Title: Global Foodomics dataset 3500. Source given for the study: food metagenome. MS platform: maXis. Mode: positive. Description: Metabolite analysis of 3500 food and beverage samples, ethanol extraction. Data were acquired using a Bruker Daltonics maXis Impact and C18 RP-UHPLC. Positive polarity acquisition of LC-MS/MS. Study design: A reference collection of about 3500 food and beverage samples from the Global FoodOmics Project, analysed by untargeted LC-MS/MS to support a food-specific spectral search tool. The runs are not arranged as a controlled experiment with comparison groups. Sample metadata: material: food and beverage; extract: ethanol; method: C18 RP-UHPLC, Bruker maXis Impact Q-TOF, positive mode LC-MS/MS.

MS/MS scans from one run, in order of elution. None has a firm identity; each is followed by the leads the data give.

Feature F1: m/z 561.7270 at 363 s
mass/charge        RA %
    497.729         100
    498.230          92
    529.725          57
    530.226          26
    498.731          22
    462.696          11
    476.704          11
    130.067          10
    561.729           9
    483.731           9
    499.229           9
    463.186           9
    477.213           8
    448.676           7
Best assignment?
Likely inorganic or metal-containing ion.

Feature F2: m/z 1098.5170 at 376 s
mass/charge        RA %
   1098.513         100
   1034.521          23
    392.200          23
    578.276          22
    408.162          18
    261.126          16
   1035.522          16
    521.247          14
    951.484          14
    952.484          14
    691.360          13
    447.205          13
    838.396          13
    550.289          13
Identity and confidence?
Ion formula C56H76N9O10S2+; adduct and structure open. Class: Carboxylic acids and derivatives.

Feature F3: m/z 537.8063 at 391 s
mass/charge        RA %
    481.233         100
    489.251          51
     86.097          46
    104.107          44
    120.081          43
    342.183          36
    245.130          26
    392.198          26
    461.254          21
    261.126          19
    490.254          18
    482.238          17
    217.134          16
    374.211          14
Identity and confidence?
By mass alone: 120.081 C8H10N+, 104.107 C5H14NO+. Often a marker: 120.081 (phenylalanine immonium), 104.107 (choline); isomers are possible.

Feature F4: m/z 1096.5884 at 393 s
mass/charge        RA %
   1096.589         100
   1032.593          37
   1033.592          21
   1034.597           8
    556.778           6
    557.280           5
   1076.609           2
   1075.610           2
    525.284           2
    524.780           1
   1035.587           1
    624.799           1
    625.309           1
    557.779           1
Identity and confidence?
Tentative composition C56H83N9NaO10S+.

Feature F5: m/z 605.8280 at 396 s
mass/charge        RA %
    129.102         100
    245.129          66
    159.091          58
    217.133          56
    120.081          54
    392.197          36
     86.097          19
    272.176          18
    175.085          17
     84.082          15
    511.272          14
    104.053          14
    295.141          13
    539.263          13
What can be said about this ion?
By mass alone: 129.102 C6H13N2O+, 120.081 C8H10N+. Often a marker: 120.081 (phenylalanine immonium); isomers are possible.

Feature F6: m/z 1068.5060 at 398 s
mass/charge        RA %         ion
   1068.505         100 C55H74N9O9S2+ (precursor)
    937.463          43
    392.194          31
    677.342          29
    938.470          26
    578.278          23
    824.381          23
    546.276          16
    433.192          14
    550.280          14
    825.386          14
   1004.506          13 C54H70N9O8S+ loss of CH4OS
    245.128          12 C14H17N2O2+
    360.194          11
Which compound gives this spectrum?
Likely formula C55H73N9O9S2 ([M+H]+, ion C55H74N9O9S2+). Class: Carboxylic acids and derivatives.
Candidates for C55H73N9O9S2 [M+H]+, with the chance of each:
Cyclolinopeptide I, CSCCC1NC(=O)C(C(C)C)NC(=O)C(Cc2c[nH]c3ccccc23)NC(=O)C(Cc2ccccc2)NC(=O)C(Cc2ccccc2)NC(=O)C2CCCN2C(=O)C(CC[S+](C)[O-])NC(=O)C(CC(C)C)NC1=O (27%)
CCC(C)C1NC(=O)C(CC[S+](C)[O-])NC(=O)C(C(C)C)NC(=O)C(Cc2c[nH]c3ccccc23)NC(=O)C(Cc2ccccc2)NC(=O)C(Cc2ccccc2)NC(=O)C2CCCN2C(=O)C(CCSC)NC1=O (in silico) (11%)
CSCCC1N=C(O)C(CC(C)C)N=C(O)C(CC[S+](C)[O-])N=C(O)C(C(C)C)N=C(O)C(Cc2c[nH]c3ccccc23)N=C(O)C(Cc2ccccc2)N=C(O)C(Cc2ccccc2)N=C(O)C2CCCN2C1=O (4%)
other (58%)

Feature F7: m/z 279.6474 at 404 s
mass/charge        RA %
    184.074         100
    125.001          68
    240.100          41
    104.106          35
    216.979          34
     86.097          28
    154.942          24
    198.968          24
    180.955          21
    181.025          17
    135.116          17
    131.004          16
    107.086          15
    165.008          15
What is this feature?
Likely inorganic or metal-containing ion. This scan alone may not settle the call.

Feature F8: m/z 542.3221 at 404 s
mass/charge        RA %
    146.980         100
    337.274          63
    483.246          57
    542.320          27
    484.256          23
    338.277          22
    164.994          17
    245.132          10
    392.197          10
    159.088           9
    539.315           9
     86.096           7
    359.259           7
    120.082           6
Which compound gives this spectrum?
Ion formula C26H50NNaO7P+; adduct and structure open.

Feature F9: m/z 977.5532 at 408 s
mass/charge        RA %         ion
    977.553         100 C51H77N8O9S+ (precursor)
    830.485          30
    358.213          29
    731.417          23
    618.334          23
    471.297          17
    831.489          16
    360.196          16
    620.347          15
    408.195          13
    949.559          12 C50H77N8O8S+ loss of CO
    261.127          12
    878.484          12 C46H68N7O8S+ loss of C5H9NO
    864.469          11 C45H66N7O8S+
What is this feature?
[M+H]+ of C51H76N8O9S; a weak lead is Cyclolinopeptide E, CCC(C)C1NC(=O)C(Cc2ccccc2)NC(=O)C(C(C)CC)NC(=O)C2CCCN2C(=O)C(Cc2ccccc2)NC(=O)C(C(C)C)NC(=O)C(C(C)CC)NC(=O)C(CC[S+](C)[O-])NC1=O or something close to it. Class: Carboxylic acids and derivatives.
Candidates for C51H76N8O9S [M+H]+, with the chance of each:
CCC(C)C1N=C(O)C(Cc2ccccc2)N=C(O)C(CC(C)C)N=C(O)C2CCCN2C(=O)C(Cc2ccccc2)N=C(O)C(C(C)C)N=C(O)C(CC(C)C)N=C(O)C(CC[S+](C)[O-])N=C1O (30%)
Cyclolinopeptide E, CCC(C)C1NC(=O)C(Cc2ccccc2)NC(=O)C(C(C)CC)NC(=O)C2CCCN2C(=O)C(Cc2ccccc2)NC(=O)C(C(C)C)NC(=O)C(C(C)CC)NC(=O)C(CC[S+](C)[O-])NC1=O (10%)
other (60%)

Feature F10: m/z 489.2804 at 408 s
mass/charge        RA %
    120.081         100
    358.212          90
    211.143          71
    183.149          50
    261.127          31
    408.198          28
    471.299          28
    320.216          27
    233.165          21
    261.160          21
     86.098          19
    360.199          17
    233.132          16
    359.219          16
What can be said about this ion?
By mass alone: 120.081 C8H10N+. Often a marker: 120.081 (phenylalanine immonium); isomers are possible.

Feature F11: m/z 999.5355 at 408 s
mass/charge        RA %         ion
    999.535         100 C51H76N8NaO9S+ (precursor)
    935.536          47 C50H72N8NaO8+ loss of CH4OS
    936.541          26
    508.254          10
    937.543           7
    508.755           6
    520.341           6
    476.254           5
    476.755           3
    509.254           2
    978.554           2
    979.558           2
    997.027           2
    938.549           2
What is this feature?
[M+Na]+ of C51H76N8O9S; a weak lead is Cyclolinopeptide E, CCC(C)C1NC(=O)C(Cc2ccccc2)NC(=O)C(C(C)CC)NC(=O)C2CCCN2C(=O)C(Cc2ccccc2)NC(=O)C(C(C)C)NC(=O)C(C(C)CC)NC(=O)C(CC[S+](C)[O-])NC1=O or something close to it.
Candidates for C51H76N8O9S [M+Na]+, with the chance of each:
CCC(C)C1N=C(O)C(Cc2ccccc2)N=C(O)C(CC(C)C)N=C(O)C2CCCN2C(=O)C(Cc2ccccc2)N=C(O)C(C(C)C)N=C(O)C(CC(C)C)N=C(O)C(CC[S+](C)[O-])N=C1O (30%)
Cyclolinopeptide E, CCC(C)C1NC(=O)C(Cc2ccccc2)NC(=O)C(C(C)CC)NC(=O)C2CCCN2C(=O)C(Cc2ccccc2)NC(=O)C(C(C)C)NC(=O)C(C(C)CC)NC(=O)C(CC[S+](C)[O-])NC1=O (10%)
other (60%)

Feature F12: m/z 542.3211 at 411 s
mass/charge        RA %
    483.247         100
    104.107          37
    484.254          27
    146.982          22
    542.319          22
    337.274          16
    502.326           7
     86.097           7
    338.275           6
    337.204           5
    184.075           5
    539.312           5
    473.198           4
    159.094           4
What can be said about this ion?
Ion formula C26H50NNaO7P+; adduct and structure open.

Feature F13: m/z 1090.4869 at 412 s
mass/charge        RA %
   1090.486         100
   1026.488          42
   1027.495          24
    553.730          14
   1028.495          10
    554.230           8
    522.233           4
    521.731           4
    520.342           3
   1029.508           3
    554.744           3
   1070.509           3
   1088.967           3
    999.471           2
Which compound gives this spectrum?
[M+Na]+ of C55H73N9O9S2; a weak lead is Cyclolinopeptide I, CSCCC1NC(=O)C(C(C)C)NC(=O)C(Cc2c[nH]c3ccccc23)NC(=O)C(Cc2ccccc2)NC(=O)C(Cc2ccccc2)NC(=O)C2CCCN2C(=O)C(CC[S+](C)[O-])NC(=O)C(CC(C)C)NC1=O or something close to it.

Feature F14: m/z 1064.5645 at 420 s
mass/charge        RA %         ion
   1064.565         100 C57H78N9O9S+ (precursor)
    951.479          50 C51H67N8O8S+
    392.197          40
    578.275          33
    691.360          29
    952.481          26 C55H66N7O6S+
    374.213          24
    838.398          23
    560.293          17
    447.207          16
    245.130          16
    550.277          15
    673.372          14
   1036.569          13 C56H78N9O8S+ loss of CO
What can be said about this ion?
[M+H]+ of C57H77N9O9S; a weak lead is Cyclolinopeptide D, CCC(C)C1NC(=O)C(Cc2c[nH]c3ccccc23)NC(=O)C(Cc2ccccc2)NC(=O)C(Cc2ccccc2)NC(=O)C2CCCN2C(=O)C(C(C)CC)NC(=O)C(C(C)CC)NC(=O)C(CC[S+](C)[O-])NC1=O or something close to it.
Candidates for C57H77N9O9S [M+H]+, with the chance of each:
Cyclolinopeptide D, CCC(C)C1NC(=O)C(Cc2c[nH]c3ccccc23)NC(=O)C(Cc2ccccc2)NC(=O)C(Cc2ccccc2)NC(=O)C2CCCN2C(=O)C(C(C)CC)NC(=O)C(C(C)CC)NC(=O)C(CC[S+](C)[O-])NC1=O (19%)
CCC(C)C1NC(=O)C(Cc2c[nH]c3ccccc23)NC(=O)C(Cc2ccccc2)NC(=O)C(Cc2ccccc2)NC(=O)C2CCCN2C(=O)C(CC(C)C)NC(=O)C(CC(C)C)NC(=O)C(CC[S+](C)[O-])NC1=O (15%)
other (66%)

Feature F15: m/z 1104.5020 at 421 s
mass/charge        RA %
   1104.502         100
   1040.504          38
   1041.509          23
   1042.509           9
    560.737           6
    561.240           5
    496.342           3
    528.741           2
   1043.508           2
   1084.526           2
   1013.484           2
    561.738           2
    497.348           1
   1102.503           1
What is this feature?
Tentative composition C56H75N9NaO9S2+. This ion alone may not settle the call.

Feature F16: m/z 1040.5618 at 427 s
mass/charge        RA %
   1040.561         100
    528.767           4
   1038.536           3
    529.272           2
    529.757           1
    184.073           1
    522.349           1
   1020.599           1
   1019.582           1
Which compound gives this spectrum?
Ion formula C53H79N9NaO9S+; adduct and structure open. This ion alone may not settle the call.

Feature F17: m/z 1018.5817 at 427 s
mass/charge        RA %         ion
   1018.578         100 C53H80N9O9S+ (precursor)
    358.213          64
    871.510          39
    659.359          32
    772.442          32
    905.495          25 C47H69N8O8S+
    401.220          23
    471.295          22
    302.156          20 C9H24N3O8+
    211.144          19
    872.519          17
    661.368          16
    505.283          15
    998.546          15
What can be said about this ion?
[M+H]+ of C53H79N9O9S; a weak lead is CCC(C)C1NC(=O)C(Cc2ccccc2)NC(=O)C(CC(C)C)NC(=O)C2CCCN2C(=O)C(Cc2ccccc2)NC(=O)C(C(C)C)NC(=O)C(CC(C)C)NC(=O)C(CCSC)NC(=O)CNC1=O or something close to it. Class: Carboxylic acids and derivatives.
Candidates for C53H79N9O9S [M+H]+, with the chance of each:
CCC(C)C1NC(=O)C(Cc2ccccc2)NC(=O)C(CC(C)C)NC(=O)C2CCCN2C(=O)C(Cc2ccccc2)NC(=O)C(C(C)C)NC(=O)C(CC(C)C)NC(=O)C(CCSC)NC(=O)CNC1=O (17%)
other (83%)

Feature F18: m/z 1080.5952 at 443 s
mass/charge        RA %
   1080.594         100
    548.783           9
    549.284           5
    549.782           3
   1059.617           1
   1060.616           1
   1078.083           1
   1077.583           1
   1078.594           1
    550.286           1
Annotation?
Tentative composition C56H83N9NaO9S+. This ion alone may not settle the call.

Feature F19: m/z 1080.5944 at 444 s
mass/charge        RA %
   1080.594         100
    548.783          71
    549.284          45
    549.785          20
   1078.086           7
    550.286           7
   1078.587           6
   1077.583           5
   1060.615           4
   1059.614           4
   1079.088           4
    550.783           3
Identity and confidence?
Tentative composition C56H83N9NaO9S+. This ion alone may not settle the call. Some main peaks are unassigned, so the spectrum may be mixed.

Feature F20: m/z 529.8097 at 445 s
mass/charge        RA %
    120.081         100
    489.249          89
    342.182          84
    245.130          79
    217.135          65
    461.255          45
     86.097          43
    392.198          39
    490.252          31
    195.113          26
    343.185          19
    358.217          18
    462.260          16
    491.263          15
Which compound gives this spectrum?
By mass alone: 120.081 C8H10N+, 86.097 C5H12N+. Often a marker: 120.081 (phenylalanine immonium), 86.097 (leucine or isoleucine immonium); isomers are possible.

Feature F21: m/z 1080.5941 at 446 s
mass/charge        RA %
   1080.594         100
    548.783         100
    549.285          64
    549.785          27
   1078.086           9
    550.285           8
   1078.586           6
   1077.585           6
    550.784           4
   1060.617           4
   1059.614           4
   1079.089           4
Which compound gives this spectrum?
Tentative composition C56H83N9NaO9S+. This ion alone may not settle the call. Some main peaks are unassigned, so the spectrum may be mixed.

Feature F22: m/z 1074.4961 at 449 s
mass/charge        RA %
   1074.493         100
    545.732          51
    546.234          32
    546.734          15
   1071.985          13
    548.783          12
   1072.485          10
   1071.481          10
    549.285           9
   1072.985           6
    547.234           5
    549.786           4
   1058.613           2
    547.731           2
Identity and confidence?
Ion formula C55H73N9NaO8S2+; adduct and structure open. This ion alone may not settle the call. Some main peaks are unassigned, so the spectrum may be mixed.

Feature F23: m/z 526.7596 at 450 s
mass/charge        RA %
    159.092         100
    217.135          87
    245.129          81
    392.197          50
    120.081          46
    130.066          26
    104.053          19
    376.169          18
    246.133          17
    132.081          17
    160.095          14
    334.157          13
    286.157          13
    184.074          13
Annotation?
By mass alone: 159.092 C10H11N2+, 132.081 C9H10N+, 130.066 C9H8N+, 120.081 C8H10N+. Often a marker: 159.092 (tryptophan immonium), 130.066 (indole methylene), 120.081 (phenylalanine immonium); isomers are possible.

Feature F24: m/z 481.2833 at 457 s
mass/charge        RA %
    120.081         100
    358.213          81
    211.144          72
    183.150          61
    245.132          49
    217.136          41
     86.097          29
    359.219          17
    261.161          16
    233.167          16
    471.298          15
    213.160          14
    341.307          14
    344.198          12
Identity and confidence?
By mass alone: 120.081 C8H10N+, 86.097 C5H12N+. Often a marker: 120.081 (phenylalanine immonium), 86.097 (leucine or isoleucine immonium); isomers are possible.

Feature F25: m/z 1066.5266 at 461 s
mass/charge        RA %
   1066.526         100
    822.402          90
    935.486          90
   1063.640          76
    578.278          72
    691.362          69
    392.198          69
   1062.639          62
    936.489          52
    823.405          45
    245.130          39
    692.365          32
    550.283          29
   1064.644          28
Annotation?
Likely formula C56H75N9O8S2 ([M+H]+, ion C56H76N9O8S2+). Class: Carboxylic acids and derivatives.
Candidates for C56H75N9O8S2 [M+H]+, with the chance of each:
CCC(C)C1NC(=O)C(Cc2c[nH]c3ccccc23)NC(=O)C(Cc2ccccc2)NC(=O)C(Cc2ccccc2)NC(=O)C2CCCN2C(=O)C(CCSC)NC(=O)C(C(C)CC)NC(=O)C(CCSC)NC1=O (in silico) (13%)
CCC(C)C1N=C(O)C(Cc2c[nH]c3ccccc23)N=C(O)C(Cc2ccccc2)N=C(O)C(Cc2ccccc2)N=C(O)C2CCCN2C(=O)C(CCSC)N=C(O)C(CC(C)C)N=C(O)C(CCSC)N=C1O (5%)
CCC(C)C1NC(=O)C(CCSC)NC(=O)C(CC(C)C)NC(=O)C(Cc2c[nH]c3ccccc23)NC(=O)C(Cc2ccccc2)NC(=O)C(Cc2ccccc2)NC(=O)C2CCCN2C(=O)C(CCSC)NC1=O (in silico) (4%)
other (78%)

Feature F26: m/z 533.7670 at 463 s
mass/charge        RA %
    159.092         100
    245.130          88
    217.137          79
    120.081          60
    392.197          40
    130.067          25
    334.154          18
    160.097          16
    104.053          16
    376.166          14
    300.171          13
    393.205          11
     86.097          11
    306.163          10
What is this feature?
By mass alone: 120.081 C8H10N+. Often a marker: 120.081 (phenylalanine immonium); isomers are possible.

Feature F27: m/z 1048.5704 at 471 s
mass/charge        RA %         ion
   1048.570         100 C57H78N9O8S+ (precursor)
    935.486          88 C51H67N8O7S+
    691.362          67
    578.277          58
    822.401          56
    392.198          54
    936.489          53
    692.365          31
    245.130          30
    823.405          29
    550.283          23
    804.446          22
    579.280          22
    937.489          19
Which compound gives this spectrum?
[M+H]+ of C57H77N9O8S; a weak lead is CCC(C)C1NC(=O)C(Cc2c[nH]c3ccccc23)NC(=O)C(Cc2ccccc2)NC(=O)C(Cc2ccccc2)NC(=O)C2CCCN2C(=O)C(CC(C)C)NC(=O)C(CC(C)C)NC(=O)C(CCSC)NC1=O or something close to it. Class: Carboxylic acids and derivatives.
Candidates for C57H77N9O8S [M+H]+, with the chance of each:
CCC(C)C1NC(=O)C(Cc2c[nH]c3ccccc23)NC(=O)C(Cc2ccccc2)NC(=O)C(Cc2ccccc2)NC(=O)C2CCCN2C(=O)C(CC(C)C)NC(=O)C(CC(C)C)NC(=O)C(CCSC)NC1=O (18%)
CCC(C)C1NC(=O)C(Cc2c[nH]c3ccccc23)NC(=O)C(Cc2ccccc2)NC(=O)C(Cc2ccccc2)NC(=O)C2CCCN2C(=O)C(C(C)CC)NC(=O)C(C(C)CC)NC(=O)C(CCSC)NC1=O (in silico) (8%)
other (74%)

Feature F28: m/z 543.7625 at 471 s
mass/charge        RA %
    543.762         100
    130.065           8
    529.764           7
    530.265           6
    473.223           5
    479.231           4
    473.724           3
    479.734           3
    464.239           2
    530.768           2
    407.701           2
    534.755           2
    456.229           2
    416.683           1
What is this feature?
By mass alone: 130.065 C9H8N+. Often a marker: 130.065 (indole methylene); isomers are possible.

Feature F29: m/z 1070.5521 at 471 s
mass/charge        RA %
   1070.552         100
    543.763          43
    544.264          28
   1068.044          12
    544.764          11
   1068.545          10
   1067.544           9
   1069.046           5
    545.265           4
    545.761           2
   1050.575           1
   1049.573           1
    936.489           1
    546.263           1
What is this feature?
Tentative composition C57H77N9NaO8S+. This ion alone may not settle the call.
